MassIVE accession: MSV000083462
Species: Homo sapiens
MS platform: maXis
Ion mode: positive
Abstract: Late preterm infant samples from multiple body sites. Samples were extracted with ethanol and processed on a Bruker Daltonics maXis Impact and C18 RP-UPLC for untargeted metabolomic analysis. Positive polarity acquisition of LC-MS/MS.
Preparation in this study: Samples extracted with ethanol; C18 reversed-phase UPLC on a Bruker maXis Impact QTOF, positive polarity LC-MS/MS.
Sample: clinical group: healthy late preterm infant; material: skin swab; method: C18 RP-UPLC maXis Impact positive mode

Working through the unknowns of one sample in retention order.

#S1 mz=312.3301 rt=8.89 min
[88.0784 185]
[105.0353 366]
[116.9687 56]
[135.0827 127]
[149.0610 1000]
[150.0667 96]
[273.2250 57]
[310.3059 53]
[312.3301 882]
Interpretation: Best ion formula, uncertain: C20H42NO+. A better scan would help confirm this. Some main peaks are unassigned, so the spectrum may be mixed.

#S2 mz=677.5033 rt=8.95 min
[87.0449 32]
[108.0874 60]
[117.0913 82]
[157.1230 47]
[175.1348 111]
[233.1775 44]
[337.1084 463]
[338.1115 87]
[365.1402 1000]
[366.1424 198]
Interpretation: Best ion formula, uncertain: C37H70N2NaO7+. A better scan would help confirm this.

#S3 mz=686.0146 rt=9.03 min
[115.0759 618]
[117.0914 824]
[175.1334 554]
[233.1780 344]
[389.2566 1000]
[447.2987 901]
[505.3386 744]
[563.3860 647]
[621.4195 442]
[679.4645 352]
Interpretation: Not annotated.

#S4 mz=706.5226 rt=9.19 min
[87.0454 302] [C4H7O2+]
[99.0821 251] [C6H11O+]
[108.0875 537]
[115.0768 376] [C6H11O2+]
[117.0924 760] [C6H13O2+]
[137.1080 299]
[157.1243 364] [C9H17O2+]
[175.1342 678] [C9H19O3+]
[233.1761 302]
[365.1396 1000]
Interpretation: Best ion formula, uncertain: C41H73NO6P+. Another ion of the same compound would help confirm this.

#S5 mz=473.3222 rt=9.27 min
[249.0692 172]
[305.1324 509] [C17H22O3P+]
[306.1385 90]
[307.1158 36]
[361.1955 1000] [C21H30O3P+]
[362.1984 227]
[363.1951 43]
[417.2606 199] [C25H38O3P+]
[418.2659 52]
[473.3216 35] [C29H46O3P+ precursor]
Interpretation: Ion C29H46O3P+, likely [M+H]+ of C29H45O3P; structure open. Likely class: Benzene and substituted derivatives. A better scan would help confirm this.
Candidates for C29H45O3P [M+H]+, with the chance of each: 20% CC(C)(C)c1ccc(OP(C)(=O)Oc2ccc(C(C)(C)C)cc2C(C)(C)C)c(C(C)(C)C)c1; 11% bis(2,4-ditert-butylphenyl) methyl phosphite, COP(Oc1ccc(C(C)(C)C)cc1C(C)(C)C)Oc1ccc(C(C)(C)C)cc1C(C)(C)C; 9% Cc1cc(C(C)(C)C)c(OP(O)Oc2ccc(C(C)(C)C)cc2C(C)(C)C)c(C(C)(C)C)c1; 60% something else

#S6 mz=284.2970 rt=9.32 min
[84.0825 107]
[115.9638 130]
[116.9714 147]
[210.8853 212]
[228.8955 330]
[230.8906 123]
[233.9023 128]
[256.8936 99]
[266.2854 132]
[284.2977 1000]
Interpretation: Ion C18H38NO+, likely [M+H]+ of C18H37NO; structure open.

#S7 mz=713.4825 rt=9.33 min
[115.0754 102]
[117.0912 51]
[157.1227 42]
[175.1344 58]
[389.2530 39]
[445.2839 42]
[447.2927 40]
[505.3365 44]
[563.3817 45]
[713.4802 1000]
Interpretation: Ranked ion formulas (unconfirmed): C39H69O11+ (score 0.29, explains 78%).

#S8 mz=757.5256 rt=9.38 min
[117.0917 18] [C6H13O2+]
[175.1330 14] [C9H19O3+]
[186.1246 9] [C11H17NNa+]
[389.2542 16]
[447.2944 17]
[505.3427 17]
[563.3830 16]
[621.4265 12]
[679.4689 11]
[757.5248 1000] [C42H75N2NaO6P+ precursor]
Interpretation: Best ion formula, uncertain: C42H75N2NaO6P+. Another ion of the same compound would help confirm this.

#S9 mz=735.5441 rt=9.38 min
[87.0464 332]
[99.0812 357] [C6H11O+]
[108.0867 876]
[115.0768 399] [C6H11O2+]
[117.0920 1000] [C6H13O2+]
[137.1080 364]
[157.1230 490] [C9H17O2+]
[166.1299 164]
[175.1336 797] [C9H19O3+]
[233.1765 375]
Interpretation: Best ion formula, uncertain: C42H76N2O6P+. A better scan would help confirm this.

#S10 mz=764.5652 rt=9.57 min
[87.0461 328]
[99.0816 335] [C6H11O+]
[108.0867 922]
[115.0756 580] [C6H11O2+]
[117.0914 921] [C6H13O2+]
[137.1084 512]
[157.1245 400] [C9H17O2+]
[166.1295 285]
[175.1332 1000] [C9H19O3+]
[233.1756 365] [C12H25O4+]
Interpretation: A weak lead: PC O-36:6, C44H78NO7P, [M+H]+. A better scan would help confirm this.

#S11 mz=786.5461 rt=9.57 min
[117.0917 15] [C6H13O2+]
[175.1336 10] [C9H19O3+]
[186.1242 12] [C11H17NNa+]
[389.2556 12]
[447.2943 23]
[505.3365 17]
[563.3837 19]
[621.4277 17]
[679.4699 13]
[786.5460 1000] [C44H78NNaO7P+ precursor]
Interpretation: Best ion formula, uncertain: C44H78NNaO7P+. Another ion of the same compound would help confirm this.

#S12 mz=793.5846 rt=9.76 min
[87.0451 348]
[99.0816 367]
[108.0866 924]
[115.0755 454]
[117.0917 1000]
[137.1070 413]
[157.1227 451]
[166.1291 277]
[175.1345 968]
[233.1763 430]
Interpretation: By mass alone: 87.0451 C4H7O2+.

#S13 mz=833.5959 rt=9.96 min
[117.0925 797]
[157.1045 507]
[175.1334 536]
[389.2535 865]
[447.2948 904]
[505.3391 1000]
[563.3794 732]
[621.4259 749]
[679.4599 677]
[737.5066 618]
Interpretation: Not annotated.

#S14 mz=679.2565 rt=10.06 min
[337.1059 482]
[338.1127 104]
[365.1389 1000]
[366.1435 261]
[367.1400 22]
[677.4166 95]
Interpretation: Ranked ion formulas (unconfirmed): C33H43O15+ (score 0.20, explains 90%).

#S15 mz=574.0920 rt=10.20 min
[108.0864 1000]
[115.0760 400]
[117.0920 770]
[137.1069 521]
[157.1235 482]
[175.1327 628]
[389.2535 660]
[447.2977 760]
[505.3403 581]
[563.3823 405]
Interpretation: Unknown.

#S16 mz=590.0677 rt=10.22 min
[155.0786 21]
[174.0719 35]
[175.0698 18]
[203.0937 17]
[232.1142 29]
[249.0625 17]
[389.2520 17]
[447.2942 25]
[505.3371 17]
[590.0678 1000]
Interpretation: Unassigned.

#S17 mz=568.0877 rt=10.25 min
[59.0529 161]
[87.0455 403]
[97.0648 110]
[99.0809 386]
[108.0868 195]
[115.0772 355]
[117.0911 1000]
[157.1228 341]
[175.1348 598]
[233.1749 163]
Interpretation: By mass alone: 115.0772 C6H11O2+, 87.0455 C4H7O2+.

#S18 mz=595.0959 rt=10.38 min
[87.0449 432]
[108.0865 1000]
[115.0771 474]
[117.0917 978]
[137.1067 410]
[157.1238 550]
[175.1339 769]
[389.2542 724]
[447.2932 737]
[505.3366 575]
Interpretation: By mass alone: 115.0771 C6H11O2+, 87.0449 C4H7O2+.

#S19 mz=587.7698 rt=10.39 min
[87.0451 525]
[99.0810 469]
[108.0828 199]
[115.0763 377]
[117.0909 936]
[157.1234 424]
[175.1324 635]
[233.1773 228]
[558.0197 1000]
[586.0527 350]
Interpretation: By mass alone: 108.0828 C7H10N+, 87.0451 C4H7O2+.

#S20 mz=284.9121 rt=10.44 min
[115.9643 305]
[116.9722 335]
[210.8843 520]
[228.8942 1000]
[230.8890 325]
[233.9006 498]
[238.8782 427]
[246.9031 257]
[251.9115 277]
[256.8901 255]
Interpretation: Likely inorganic or metal-containing ion.

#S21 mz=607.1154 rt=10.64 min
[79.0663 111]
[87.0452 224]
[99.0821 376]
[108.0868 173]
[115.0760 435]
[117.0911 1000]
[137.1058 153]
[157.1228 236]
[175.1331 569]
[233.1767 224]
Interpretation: By mass alone: 87.0452 C4H7O2+.

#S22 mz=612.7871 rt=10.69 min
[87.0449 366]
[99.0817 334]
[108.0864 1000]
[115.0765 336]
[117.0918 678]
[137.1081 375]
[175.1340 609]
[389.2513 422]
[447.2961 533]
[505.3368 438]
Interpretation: By mass alone: 137.1081 C8H13N2+, 87.0449 C4H7O2+.

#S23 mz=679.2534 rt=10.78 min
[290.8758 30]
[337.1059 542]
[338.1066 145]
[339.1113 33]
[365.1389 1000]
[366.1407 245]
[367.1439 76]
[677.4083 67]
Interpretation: Ranked ion formulas (unconfirmed): C38H40NaO10+ (score 0.08, explains 88%).

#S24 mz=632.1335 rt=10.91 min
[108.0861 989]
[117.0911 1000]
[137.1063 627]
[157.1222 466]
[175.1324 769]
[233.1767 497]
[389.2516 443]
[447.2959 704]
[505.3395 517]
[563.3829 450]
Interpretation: No annotation.

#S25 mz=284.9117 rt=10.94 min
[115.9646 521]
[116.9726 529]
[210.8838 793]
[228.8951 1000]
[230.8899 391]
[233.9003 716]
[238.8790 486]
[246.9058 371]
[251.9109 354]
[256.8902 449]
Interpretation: Likely inorganic or metal-containing ion.

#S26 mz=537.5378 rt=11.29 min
[281.2963 193] [C18H37N2+]
[282.2798 1000] [C18H36NO+]
[283.2824 209]
[299.3066 236] [C18H39N2O+]
[336.8028 161]
[354.8125 89]
[363.7928 76]
[381.8011 111]
[426.7990 184]
[535.3300 117]
Interpretation: Tentatively N-[2-(hexadecanoylamino)ethyl]hexadecanamide, CCCCCCCCCCCCCCCC(=O)NCCNC(=O)CCCCCCCCCCCCCCC or a related isomer (C34H68N2O2, [M+H]+).
Candidates for C34H68N2O2 [M+H]+, with the chance of each: 66% N-[2-(hexadecanoylamino)ethyl]hexadecanamide, CCCCCCCCCCCCCCCC(=O)NCCNC(=O)CCCCCCCCCCCCCCC; 34% something else

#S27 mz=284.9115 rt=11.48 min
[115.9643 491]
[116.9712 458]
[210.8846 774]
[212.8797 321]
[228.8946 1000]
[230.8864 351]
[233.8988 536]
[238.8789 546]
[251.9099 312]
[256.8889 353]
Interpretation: Likely inorganic or metal-containing ion.

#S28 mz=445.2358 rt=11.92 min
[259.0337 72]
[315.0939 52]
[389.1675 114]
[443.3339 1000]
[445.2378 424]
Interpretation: Best ion formula, uncertain: C20H39NaO7P+. Some main peaks are unassigned, so the spectrum may be mixed.

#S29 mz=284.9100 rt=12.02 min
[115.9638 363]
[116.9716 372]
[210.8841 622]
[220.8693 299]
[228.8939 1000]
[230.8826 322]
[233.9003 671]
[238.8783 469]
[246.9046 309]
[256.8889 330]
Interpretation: Likely inorganic or metal-containing ion.

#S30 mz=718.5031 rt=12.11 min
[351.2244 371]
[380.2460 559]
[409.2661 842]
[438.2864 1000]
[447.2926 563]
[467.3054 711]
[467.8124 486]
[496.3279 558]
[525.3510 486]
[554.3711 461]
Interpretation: Ranked ion formulas (unconfirmed): C38H73NO9P+ (score 0.19, explains 82%).

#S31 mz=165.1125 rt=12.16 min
[83.0621 448] [C4H7N2+]
[95.0602 136] [C5H7N2+]
[107.0556 177]
[122.0710 144] [C6H8N3+]
[123.0815 300]
[124.0871 1000] [C6H10N3+]
[147.0879 134]
[148.0852 421]
[163.0977 146]
[165.1115 118]
Interpretation: Best ion formula, uncertain: C8H13N4+.

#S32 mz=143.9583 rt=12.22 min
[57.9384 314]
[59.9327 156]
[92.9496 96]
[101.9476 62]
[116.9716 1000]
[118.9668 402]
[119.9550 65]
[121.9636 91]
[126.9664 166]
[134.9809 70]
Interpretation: Likely inorganic or metal-containing ion.

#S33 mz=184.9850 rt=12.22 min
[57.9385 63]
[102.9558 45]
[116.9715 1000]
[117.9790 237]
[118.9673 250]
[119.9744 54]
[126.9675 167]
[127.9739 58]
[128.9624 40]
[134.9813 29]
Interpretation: Likely inorganic or metal-containing ion.

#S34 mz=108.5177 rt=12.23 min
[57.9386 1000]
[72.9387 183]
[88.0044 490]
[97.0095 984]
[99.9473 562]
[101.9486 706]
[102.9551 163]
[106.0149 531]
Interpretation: Likely inorganic or metal-containing ion. A better scan would help confirm this.
